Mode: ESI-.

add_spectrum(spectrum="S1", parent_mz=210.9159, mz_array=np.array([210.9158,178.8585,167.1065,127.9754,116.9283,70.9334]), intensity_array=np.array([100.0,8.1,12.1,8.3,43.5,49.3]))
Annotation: Likely inorganic or metal-containing ion. (p = 0.80). Retention time: 5.8 min. Energy setting: 21.5.

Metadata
Source: Solanum lycopersicum
Mass spectrometer: Thermo Q Exactive Plus Orbitrap
Study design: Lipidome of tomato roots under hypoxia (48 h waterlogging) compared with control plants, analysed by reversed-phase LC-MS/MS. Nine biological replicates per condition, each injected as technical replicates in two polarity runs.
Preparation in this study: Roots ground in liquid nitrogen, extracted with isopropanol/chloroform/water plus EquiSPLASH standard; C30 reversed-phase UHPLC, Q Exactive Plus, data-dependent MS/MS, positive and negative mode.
Run details: extract: isopropanol/chloroform/methanol lipid extraction; strain: Moneymaker; method: C30 reversed phase, negative mode; treatment: hypoxia (48 h waterlogging); material: roots
Study: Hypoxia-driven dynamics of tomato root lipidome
